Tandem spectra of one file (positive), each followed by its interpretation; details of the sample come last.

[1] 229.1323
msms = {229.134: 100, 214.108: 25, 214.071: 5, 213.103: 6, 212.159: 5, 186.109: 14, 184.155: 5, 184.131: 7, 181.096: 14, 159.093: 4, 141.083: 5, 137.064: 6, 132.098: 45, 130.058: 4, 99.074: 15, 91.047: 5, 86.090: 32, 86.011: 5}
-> Ion formula probably C14H17N2O+. A better scan would help confirm this. Some main peaks are unassigned, so the spectrum may be mixed. Elutes at 3.2 min.

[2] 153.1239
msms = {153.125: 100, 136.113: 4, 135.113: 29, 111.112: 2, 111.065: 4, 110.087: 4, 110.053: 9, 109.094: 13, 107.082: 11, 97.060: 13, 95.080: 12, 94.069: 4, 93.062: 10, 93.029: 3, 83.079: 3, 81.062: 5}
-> Losses from the precursor: H2O to 135.113, C2H6O to 107.082. No formula scored well. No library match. Elutes at 3.3 min.

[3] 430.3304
msms = {412.318: (6, "C22H42N3O4+ loss of H2O"), 396.297: 12, 395.291: (100, "C22H39N2O4+ loss of H2O + NH3"), 377.289: 4, 370.316: 6, 369.315: 15, 351.300: (4, "C21H39N2O2+ loss of CH5NO3"), 287.211: 3, 237.224: 6, 234.129: 2, 176.101: 3, 160.071: 3, 159.074: 53, 135.109: 5, 123.111: 2, 115.080: 9, 113.066: 14, 97.094: 3}
-> Ion formula probably C22H44N3O5+. A better scan would help confirm this. Elutes at 3.6 min.

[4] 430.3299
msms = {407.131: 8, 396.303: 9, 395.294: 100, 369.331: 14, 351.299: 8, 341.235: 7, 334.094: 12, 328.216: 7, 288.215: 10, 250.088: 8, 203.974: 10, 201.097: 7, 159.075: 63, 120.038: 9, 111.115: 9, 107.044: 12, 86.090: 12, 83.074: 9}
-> Ion formula probably C22H44N3O5+. A better scan would help confirm this. Elutes at 3.6 min.

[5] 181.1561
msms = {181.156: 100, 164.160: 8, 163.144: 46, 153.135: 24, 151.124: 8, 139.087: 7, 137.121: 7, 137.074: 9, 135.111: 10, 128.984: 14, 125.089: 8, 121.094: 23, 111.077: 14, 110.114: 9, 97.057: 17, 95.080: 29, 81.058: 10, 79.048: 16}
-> Losses from the precursor: H2O to 163.144. No formula scored well. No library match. Elutes at 3.4 min.

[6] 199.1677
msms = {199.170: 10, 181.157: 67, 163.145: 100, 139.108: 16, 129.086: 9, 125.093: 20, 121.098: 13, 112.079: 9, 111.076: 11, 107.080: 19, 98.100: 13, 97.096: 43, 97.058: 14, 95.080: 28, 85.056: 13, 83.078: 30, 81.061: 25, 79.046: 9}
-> Ion formula probably C12H23O2+. A better scan would help confirm this. Some main peaks are unassigned, so the spectrum may be mixed. Elutes at 3.5 min.

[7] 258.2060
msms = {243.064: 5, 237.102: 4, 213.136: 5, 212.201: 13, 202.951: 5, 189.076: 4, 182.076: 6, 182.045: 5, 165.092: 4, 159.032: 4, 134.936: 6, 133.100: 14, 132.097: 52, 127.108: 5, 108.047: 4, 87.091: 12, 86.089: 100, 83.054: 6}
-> Ion formula probably C14H28NO3+. Some main peaks are unassigned, so the spectrum may be mixed. Elutes at 3.7 min.

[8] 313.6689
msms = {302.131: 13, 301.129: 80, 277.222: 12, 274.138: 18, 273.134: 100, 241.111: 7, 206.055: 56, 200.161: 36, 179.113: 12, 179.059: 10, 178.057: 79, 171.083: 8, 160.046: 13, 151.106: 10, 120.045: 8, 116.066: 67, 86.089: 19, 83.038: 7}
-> No formula scored well. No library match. Elutes at 3.2 min.

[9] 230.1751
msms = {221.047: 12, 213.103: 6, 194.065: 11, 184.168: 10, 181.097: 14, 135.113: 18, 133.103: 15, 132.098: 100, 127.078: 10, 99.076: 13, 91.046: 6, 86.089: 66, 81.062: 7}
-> The ion is C12H24NO3+. A better scan would help confirm this. Some main peaks are unassigned, so the spectrum may be mixed. Elutes at 3.2 min.

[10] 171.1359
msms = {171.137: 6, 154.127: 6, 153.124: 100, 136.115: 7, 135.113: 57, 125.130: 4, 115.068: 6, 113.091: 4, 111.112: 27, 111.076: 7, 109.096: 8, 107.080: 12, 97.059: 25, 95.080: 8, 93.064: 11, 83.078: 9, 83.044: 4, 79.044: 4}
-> The ion is C10H19O2+. Elutes at 3.3 min.

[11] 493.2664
msms = {493.267: (24, "C24H37N4O7+ precursor"), 447.261: (19, "C23H35N4O5+ loss of CH2O2"), 377.192: 8, 376.186: (38, "C19H26N3O5+"), 349.196: 6, 348.193: 30, 280.135: 11, 279.134: (100, "C14H19N2O4+"), 269.149: (15, "C13H21N2O4+"), 251.139: (11, "C13H19N2O3+"), 224.146: 7, 223.143: (65, "C12H19N2O2+"), 215.136: 11, 195.118: 12, 194.116: 94, 154.118: 5, 152.066: (5, "C3H10N3O4+"), 124.071: 6}
-> Ion C24H37N4O7+, likely [M+H]+ of C24H36N4O7; structure open. Elutes at 3.1 min.

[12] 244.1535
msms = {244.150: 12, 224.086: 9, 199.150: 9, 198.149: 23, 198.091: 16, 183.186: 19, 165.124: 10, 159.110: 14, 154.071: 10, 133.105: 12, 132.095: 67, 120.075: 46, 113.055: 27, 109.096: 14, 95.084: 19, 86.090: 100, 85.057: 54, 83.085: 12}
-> The ion is C12H22NO4+. A better scan would help confirm this. Some main peaks are unassigned, so the spectrum may be mixed. Elutes at 3.4 min.

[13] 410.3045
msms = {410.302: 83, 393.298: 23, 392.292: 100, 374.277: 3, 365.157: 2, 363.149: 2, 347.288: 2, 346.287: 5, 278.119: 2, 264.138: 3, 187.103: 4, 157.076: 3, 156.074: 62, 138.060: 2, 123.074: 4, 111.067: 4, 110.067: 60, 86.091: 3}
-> Ion formula probably C27H40NO2+. Elutes at 3.2 min.

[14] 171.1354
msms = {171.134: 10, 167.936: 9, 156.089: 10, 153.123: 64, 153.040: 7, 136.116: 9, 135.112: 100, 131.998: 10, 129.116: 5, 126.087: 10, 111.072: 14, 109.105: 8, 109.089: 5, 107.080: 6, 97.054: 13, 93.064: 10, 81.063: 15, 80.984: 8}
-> Ion C10H19O2+, likely [M+H]+ of C10H18O2; structure open. Elutes at 3.3 min.

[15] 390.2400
msms = {390.239: (70, "C21H32N3O4+ precursor"), 278.158: 15, 277.154: (100, "C15H21N2O3+"), 274.160: 7, 273.159: (43, "C16H21N2O2+"), 246.168: 3, 245.165: (26, "C15H21N2O+"), 231.149: (9, "C14H19N2O+"), 217.167: 3, 189.145: 9, 188.141: 67, 159.102: 3, 132.076: (24, "C4H10N3O2+"), 130.063: 3, 120.077: (12, "C3H10N3O2+"), 119.069: 3, 105.064: 4, 86.089: 7}
-> Ion formula probably C21H32N3O4+. Elutes at 3.1 min.

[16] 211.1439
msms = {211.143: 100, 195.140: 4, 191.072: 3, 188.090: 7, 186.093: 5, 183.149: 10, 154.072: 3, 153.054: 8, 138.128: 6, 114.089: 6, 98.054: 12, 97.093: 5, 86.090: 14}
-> The ion is C11H19N2O2+. Elutes at 3.3 min.

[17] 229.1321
msms = {229.132: (100, "C14H17N2O+ precursor"), 215.114: 4, 214.109: (20, "C13H14N2O+•"), 213.102: (8, "C13H13N2O+ loss of CH4"), 199.084: 2, 186.111: 2, 185.103: 2, 181.092: 2, 171.088: 3, 167.071: 2, 159.088: 7, 136.060: 2, 132.074: 4, 130.065: (2, "C9H8N+ loss of C5H9NO"), 120.076: 2, 118.085: 2, 83.042: 2, 81.037: 3}
-> Ion formula probably C14H17N2O+. A better scan would help confirm this. Elutes at 3.2 min.
Chance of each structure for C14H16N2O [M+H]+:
- 7-methoxy-1,2,3,4-tetrahydroacridin-9-amine, COc1ccc2nc3c(c(N)c2c1)CCCC3, p=0.27
- something else, p=0.73

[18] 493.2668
msms = {493.267: (28, "C24H37N4O7+ precursor"), 447.263: 12, 376.188: (20, "C19H26N3O5+"), 349.202: 9, 348.194: (18, "C23H26NO2+"), 280.137: 17, 279.134: (70, "C14H19N2O4+"), 269.150: (20, "C13H21N2O4+"), 251.137: (16, "C13H19N2O3+"), 229.156: (13, "C11H21N2O3+"), 223.143: (50, "C12H19N2O2+"), 215.141: 13, 195.119: 15, 194.117: (100, "C11H16NO2+"), 154.118: 9, 136.069: 7, 124.072: 7, 116.065: 8}
-> Ion C24H37N4O7+, likely [M+H]+ of C24H36N4O7; structure open. Elutes at 3.1 min.

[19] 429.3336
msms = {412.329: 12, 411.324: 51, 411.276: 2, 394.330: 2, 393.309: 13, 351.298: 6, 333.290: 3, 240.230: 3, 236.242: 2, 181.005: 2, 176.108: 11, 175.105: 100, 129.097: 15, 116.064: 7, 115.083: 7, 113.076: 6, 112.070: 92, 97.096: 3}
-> Ion C23H45N2O5+, likely [M+H]+ of C23H44N2O5; structure open. Some main peaks are unassigned, so the spectrum may be mixed. Elutes at 3.8 min.

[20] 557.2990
msms = {520.722: 5, 488.758: 6, 445.167: (4, "C21H25N4O7+"), 397.165: (4, "C23H25O6+"), 392.218: 7, 361.192: 14, 360.192: 100, 296.170: 14, 295.166: 50, 295.121: (5, "C21H15N2+"), 264.141: 10, 263.138: (37, "C14H19N2O3+"), 244.080: (5, "C10H14NO6+"), 170.117: (10, "C9H16NO2+"), 167.116: 4, 153.043: 4, 126.051: 4, 98.054: 6}
-> Ion C29H41N4O7+, likely [M+H]+ of C29H40N4O7; structure open. Elutes at 3.4 min.

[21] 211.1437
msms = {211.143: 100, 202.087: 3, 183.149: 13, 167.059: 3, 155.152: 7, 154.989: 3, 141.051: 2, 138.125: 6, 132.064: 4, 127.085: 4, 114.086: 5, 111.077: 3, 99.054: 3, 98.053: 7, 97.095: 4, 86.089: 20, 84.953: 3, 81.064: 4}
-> Ion C11H19N2O2+, likely [M+H]+ of C11H18N2O2; structure open. Elutes at 3.3 min.

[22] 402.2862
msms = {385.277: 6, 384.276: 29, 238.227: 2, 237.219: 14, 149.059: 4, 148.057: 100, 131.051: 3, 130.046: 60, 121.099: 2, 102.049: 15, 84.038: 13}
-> Ion C21H40NO6+, likely [M+H]+ of C21H39NO6; structure open. Some main peaks are unassigned, so the spectrum may be mixed. Elutes at 3.8 min.

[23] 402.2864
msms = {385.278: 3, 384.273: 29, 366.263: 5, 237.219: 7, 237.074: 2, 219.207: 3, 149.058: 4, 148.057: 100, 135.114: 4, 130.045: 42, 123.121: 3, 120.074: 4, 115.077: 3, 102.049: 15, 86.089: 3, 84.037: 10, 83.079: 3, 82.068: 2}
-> Ion C21H40NO6+, likely [M+H]+ of C21H39NO6; structure open. Some main peaks are unassigned, so the spectrum may be mixed. Elutes at 3.8 min.

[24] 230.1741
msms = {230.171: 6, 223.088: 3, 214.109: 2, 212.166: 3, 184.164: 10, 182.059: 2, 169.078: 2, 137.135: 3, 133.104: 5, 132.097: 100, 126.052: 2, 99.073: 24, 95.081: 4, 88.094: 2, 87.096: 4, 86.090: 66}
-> The ion is C12H24NO3+. A better scan would help confirm this. Some main peaks are unassigned, so the spectrum may be mixed. Elutes at 3.2 min.

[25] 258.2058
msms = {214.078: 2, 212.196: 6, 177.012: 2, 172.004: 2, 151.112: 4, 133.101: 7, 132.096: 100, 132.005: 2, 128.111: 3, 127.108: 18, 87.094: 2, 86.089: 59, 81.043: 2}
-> Ion formula probably C14H28NO3+. Some main peaks are unassigned, so the spectrum may be mixed. Elutes at 3.8 min.

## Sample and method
Species named by the depositors: Homo sapiens
Instrument: maXis
Setting: aerobic
Method: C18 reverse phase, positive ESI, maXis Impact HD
Extract: SPE, 100% methanol elution
Strain: Pseudomonas sp. HPB0071
Material: culture supernatant
Medium: tryptic soy broth
Title: HMP cultures full set
